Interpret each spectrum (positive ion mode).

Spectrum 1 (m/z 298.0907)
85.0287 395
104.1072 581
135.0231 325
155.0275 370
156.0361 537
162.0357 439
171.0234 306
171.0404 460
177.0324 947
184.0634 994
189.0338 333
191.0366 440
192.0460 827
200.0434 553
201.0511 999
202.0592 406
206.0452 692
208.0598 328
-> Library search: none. No confident formula. By mass alone: 104.1072 C5H14NO+, 85.0287 C4H5O2+. Commonly read as 104.1072 (choline), though other structures fit. Retention time: 1.6 min.

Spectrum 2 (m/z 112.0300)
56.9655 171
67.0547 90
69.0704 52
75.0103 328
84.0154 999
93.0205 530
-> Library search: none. No confident formula. Retention time: 2.0 min.

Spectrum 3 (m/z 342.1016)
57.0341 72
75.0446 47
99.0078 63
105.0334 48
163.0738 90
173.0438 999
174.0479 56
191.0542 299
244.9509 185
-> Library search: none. No confident formula. By mass alone: 99.0078 C4H3O3+, 57.0341 C3H5O+. Retention time: 2.3 min.

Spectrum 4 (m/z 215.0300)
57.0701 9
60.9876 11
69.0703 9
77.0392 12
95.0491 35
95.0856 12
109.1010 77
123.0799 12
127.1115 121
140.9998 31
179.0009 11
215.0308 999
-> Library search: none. No confident formula. By mass alone: 95.0491 C6H7O+, 57.0701 C4H9+. Retention time: 4.7 min.

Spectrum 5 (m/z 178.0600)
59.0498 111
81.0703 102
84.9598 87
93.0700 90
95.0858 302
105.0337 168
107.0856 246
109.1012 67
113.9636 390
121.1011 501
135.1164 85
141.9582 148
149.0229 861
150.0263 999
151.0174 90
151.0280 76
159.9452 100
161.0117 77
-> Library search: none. No confident formula. By mass alone: 107.0856 C8H11+, 59.0498 C3H7O+. Retention time: 6.7 min.

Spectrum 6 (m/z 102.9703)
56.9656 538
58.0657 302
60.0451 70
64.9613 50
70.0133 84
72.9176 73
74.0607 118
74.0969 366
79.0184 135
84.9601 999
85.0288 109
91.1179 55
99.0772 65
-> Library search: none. No confident formula. Losses from the precursor: H2O to 84.9601, CH2O2 to 56.9656. Retention time: 7.1 min.

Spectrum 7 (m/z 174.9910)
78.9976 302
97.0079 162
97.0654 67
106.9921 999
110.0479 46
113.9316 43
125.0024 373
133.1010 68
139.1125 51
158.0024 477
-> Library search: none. No confident formula. Retention time: 7.2 min.

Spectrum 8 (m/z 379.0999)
67.8848 61
70.0654 62
72.0813 127
157.0830 69 C6H14NaO3+
160.9449 60
181.0852 999 C10H13O3+ (loss of C6H7NaO6)
182.0896 74
266.9586 88
335.6827 70
379.1000 104 precursor
-> Best ion formula, uncertain: C16H20NaO9+. This ion alone may not settle the call. (p = 0.59). Retention time: 7.2 min.

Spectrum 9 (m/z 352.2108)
95.0858 390 C7H11+
107.0856 190 C8H11+
109.1016 125 C8H13+
123.1168 295 C9H15+
145.1006 113 C11H13+
159.1164 114 C12H15+ (loss of C7H15NO5)
167.1061 237 C10H15O2+ (loss of C9H15NO3)
201.1634 350 C15H21+ (loss of C4H9NO5)
211.1476 227 C16H19+ (loss of C3H11NO5)
243.2101 254 C18H27+ (loss of CH3NO5)
253.1945 575
271.1693 425 C18H23O2+ (loss of CH7NO3)
271.2057 818
287.1998 342
289.1795 999 C18H25O3+ (loss of CH5NO2)
289.2148 125
299.1990 337
317.2097 613
-> Likely formula C19H26O5 ([M+NH4]+, ion C19H30NO5+). (p = 0.84). Retention time: 8.8 min.

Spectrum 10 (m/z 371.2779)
67.0548 612 C5H7+
69.0703 364 C5H9+
79.0544 286 C6H7+
81.0703 999 C6H9+
83.0859 559 C6H11+
93.0701 376 C7H9+
95.0858 949 C7H11+
97.1014 312 C7H13+
107.0858 501 C8H11+
109.1012 582 C8H13+
121.1011 779 C9H13+
123.1168 265 C9H15+
135.1167 702 C10H15+
149.1325 387 C11H17+
167.1428 269 C11H19O+
183.1373 294 C11H19O2+ (loss of C10H20O3)
233.2261 589 C17H29+ (loss of C4H10O5)
261.2201 289 C18H29O+ (loss of C3H10O4)
-> A weak lead: MG 18:2;O, C21H38O5, [M+H]+. (p = 0.52). Retention time: 9.8 min.

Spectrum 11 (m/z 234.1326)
57.0705 511 C4H9+ (loss of C6H11NO5)
59.0900 119
67.0550 165 C5H7+ (loss of C5H13NO5)
79.9304 97
81.0703 196 C6H9+ (loss of C4H11NO5)
89.0600 148 C4H9O2+ (loss of C6H11NO3)
93.0698 120 C7H9+ (loss of C3H11NO5)
95.0859 220 C7H11+ (loss of C3H9NO5)
101.0600 219 C5H9O2+ (loss of C5H11NO3)
107.0857 686 C8H11+ (loss of C2H9NO5)
119.0852 136 C9H11+ (loss of CH9NO5)
121.1010 157 C9H13+ (loss of CH7NO5)
159.0650 853 C7H11O4+ (loss of C3H9NO)
179.1066 999
180.1096 139
191.1792 117
193.8443 121
-> Best ion formula, uncertain: C10H20NO5+. This ion alone may not settle the call. (p = 0.85). Retention time: 10.0 min.

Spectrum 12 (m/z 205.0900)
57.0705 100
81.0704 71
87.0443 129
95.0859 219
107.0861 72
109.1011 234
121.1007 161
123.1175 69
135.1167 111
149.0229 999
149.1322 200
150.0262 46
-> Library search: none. No confident formula. By mass alone: 123.1175 C9H15+, 109.1011 C8H13+, 95.0859 C7H11+, 87.0443 C4H7O2+, 81.0704 C6H9+, 57.0705 C4H9+. Retention time: 10.6 min.

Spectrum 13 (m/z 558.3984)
81.0703 197 C6H9+
95.0859 204 C7H11+
97.1015 140 C7H13+
107.0858 123 C8H11+
109.1015 139 C8H13+
121.1012 161 C9H13+
125.0960 219 C8H13O+
135.1167 122 C10H15+
171.1011 221 C9H15O3+
227.1271 780 C12H19O4+
233.2263 251 C17H29+
245.1373 472 C12H21O5+
279.2328 139 C18H31O2+
304.2304 131
328.2650 861
329.2675 273
346.2761 999
347.2781 307
-> Likely formula C30H52O8 ([M+NH4]+, ion C30H56NO8+). A better scan would help confirm this. (p = 0.86). Retention time: 10.6 min.

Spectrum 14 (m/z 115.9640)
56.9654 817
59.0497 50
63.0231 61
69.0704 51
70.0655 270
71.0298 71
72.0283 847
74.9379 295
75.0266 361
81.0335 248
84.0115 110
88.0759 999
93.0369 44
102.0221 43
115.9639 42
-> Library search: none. No confident formula. Retention time: 14.3 min.

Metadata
Organisms in the study include: Bacteria, Fungi
Acquired on: Q Exactive Plus
Sample: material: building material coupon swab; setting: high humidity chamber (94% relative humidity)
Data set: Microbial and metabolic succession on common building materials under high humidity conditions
